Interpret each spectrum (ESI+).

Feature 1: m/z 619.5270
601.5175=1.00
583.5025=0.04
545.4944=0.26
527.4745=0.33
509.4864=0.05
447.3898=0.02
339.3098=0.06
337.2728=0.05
Ion C39H71O5+, likely [M+H]+ of C39H70O5; structure open. A better scan would help confirm this. Observed at 22.3 min.
Annotated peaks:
  337.2728 C21H37O3+
  545.4944 C36H65O3+ loss of C3H6O2
  601.5175 C39H69O4+ loss of H2O

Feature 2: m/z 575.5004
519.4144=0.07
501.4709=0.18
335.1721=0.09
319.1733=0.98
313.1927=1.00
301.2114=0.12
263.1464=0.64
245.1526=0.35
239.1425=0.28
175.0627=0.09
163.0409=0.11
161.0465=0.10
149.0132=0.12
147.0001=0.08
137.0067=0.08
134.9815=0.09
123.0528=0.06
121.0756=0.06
Ion formula C37H67O4+; adduct and structure open. A better scan would help confirm this. Observed at 22.1 min.

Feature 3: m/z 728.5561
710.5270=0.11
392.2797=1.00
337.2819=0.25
Ion formula C41H79NO7P+; adduct and structure open. Likely class: Glycerophospholipids. A better scan would help confirm this. Observed at 21.9 min.
Annotated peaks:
  392.2797 C23H38NO4+

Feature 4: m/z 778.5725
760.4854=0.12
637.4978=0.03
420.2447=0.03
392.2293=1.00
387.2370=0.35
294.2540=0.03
Ion formula C45H81NO7P+; adduct and structure open. A better scan would help confirm this. Observed at 22.1 min.

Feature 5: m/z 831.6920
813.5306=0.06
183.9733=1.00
Best ion formula, uncertain: C47H96N2O7P+. A better scan would help confirm this. Observed at 22.3 min.

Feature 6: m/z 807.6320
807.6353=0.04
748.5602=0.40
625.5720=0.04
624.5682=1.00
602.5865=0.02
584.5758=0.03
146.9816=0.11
A weak lead: SM 40:2;O2, C45H89N2O6P, [M+Na]+. Observed at 22.0 min.
Annotated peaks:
  146.9816 C2H5NaO4P+
  748.5602 C42H80NNaO6P+ loss of C3H9N
  807.6353 precursor

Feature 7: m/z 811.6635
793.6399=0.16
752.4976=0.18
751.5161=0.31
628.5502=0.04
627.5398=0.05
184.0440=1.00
Likely the lipid SM 42:3;O2 (C47H91N2O6P, [M+H]+). A better scan would help confirm this. Observed at 21.9 min.

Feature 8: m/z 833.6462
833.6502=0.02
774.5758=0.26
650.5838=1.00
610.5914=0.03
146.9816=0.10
Likely the lipid SM 42:3;O2 (C47H91N2O6P, [M+Na]+). Observed at 21.9 min.
Annotated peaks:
  146.9816 C2H5NaO4P+
  774.5758 C44H82NNaO6P+ loss of C3H9N
  833.6502 precursor

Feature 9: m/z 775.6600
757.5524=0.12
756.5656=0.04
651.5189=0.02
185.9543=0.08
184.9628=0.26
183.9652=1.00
Best ion formula, uncertain: C44H90N2O6P+. The selected precursor is its M+2 isotope peak. Observed at 22.5 min.

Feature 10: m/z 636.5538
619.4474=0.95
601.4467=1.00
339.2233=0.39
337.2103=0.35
Best ion formula, uncertain: C39H74NO5+. A better scan would help confirm this. Much of the strong signal is not assigned to this ion. Observed at 22.2 min.

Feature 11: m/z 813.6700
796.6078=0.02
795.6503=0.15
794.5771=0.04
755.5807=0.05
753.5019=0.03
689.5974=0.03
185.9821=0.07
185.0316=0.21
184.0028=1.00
Best ion formula, uncertain: C47H92N2O6P+. The selected precursor is its M+2 isotope peak. Observed at 22.2 min.

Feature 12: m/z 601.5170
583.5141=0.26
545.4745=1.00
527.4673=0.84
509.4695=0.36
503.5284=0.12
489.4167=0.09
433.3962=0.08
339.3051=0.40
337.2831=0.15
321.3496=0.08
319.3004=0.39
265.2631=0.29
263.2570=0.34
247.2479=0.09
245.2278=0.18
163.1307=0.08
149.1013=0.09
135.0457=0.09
Best ion formula, uncertain: C39H69O4+. Observed at 22.2 min.

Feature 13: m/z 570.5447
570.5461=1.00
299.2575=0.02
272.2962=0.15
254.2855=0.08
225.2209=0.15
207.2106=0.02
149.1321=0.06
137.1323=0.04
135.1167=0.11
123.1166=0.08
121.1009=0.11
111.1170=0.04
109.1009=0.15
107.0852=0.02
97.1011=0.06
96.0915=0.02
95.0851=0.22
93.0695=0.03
Best ion formula, uncertain: C35H72NO4+. A better scan would help confirm this. Observed at 22.4 min.
Annotated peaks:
  93.0695 C7H9+
  95.0851 C7H11+
  97.1011 C7H13+
  107.0852 C8H11+
  109.1009 C8H13+
  111.1170 C8H15+
  121.1009 C9H13+
  123.1166 C9H15+
  135.1167 C10H15+
  137.1323 C10H17+
  149.1321 C11H17+
  207.2106 C15H27+
  225.2209 C15H29O+
  299.2575 C18H35O3+
  570.5461 precursor

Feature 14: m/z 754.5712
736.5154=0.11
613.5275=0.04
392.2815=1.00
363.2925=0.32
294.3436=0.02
Best ion formula, uncertain: C43H81NO7P+. Observed at 22.1 min.
Annotated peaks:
  363.2925 C26H37N+•

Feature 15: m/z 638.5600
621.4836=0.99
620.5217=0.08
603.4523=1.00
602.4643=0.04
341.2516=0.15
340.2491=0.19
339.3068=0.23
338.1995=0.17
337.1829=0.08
Best ion formula, uncertain: C39H74NO5+. The selected precursor is its M+2 isotope peak. Observed at 22.3 min.

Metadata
Sample origin: Homo sapiens
MS platform: LTQ Velos ETD
Material: blood plasma
Clinical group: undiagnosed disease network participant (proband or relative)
Method: LC-MS/MS lipidomics positive mode
Study: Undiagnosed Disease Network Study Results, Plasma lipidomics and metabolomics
Keywords: metabolomics, lipidomics, rare disease, undiagnosed diseases, plasma
Accession: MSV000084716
